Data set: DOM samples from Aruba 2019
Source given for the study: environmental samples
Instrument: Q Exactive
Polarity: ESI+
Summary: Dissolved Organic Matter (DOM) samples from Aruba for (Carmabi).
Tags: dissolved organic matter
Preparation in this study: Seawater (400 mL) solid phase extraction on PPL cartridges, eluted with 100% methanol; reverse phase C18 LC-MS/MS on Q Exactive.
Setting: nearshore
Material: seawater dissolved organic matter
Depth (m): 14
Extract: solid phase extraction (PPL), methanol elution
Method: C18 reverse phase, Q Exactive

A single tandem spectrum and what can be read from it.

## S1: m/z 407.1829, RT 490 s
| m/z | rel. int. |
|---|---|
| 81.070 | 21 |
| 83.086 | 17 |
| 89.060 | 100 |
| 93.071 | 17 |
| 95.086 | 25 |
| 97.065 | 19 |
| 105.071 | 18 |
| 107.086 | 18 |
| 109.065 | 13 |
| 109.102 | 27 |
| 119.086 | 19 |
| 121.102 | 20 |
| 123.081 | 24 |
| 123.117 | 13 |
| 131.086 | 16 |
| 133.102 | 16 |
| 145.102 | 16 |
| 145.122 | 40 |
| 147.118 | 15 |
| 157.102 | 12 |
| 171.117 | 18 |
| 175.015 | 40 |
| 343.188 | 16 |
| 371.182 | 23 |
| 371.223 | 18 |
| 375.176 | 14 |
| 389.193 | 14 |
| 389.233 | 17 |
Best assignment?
Best ion formula, uncertain: C20H32KO6+.
Peaks:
  81.070 C6H9+
  83.086 C6H11+
  89.060 C4H9O2+
  93.071 C7H9+
  95.086 C7H11+
  97.065 C6H9O+
  105.071 C8H9+
  107.086 C8H11+
  109.065 C7H9O+
  109.102 C8H13+
  119.086 C9H11+
  121.102 C9H13+
  123.081 C8H11O+
  123.117 C9H15+
  131.086 C10H11+
  133.102 C10H13+
  145.102 C11H13+
  145.122 C8H17O2+
  147.118 C11H15+
  157.102 C12H13+
  171.117 C13H15+
  175.015 C8H8KO2+
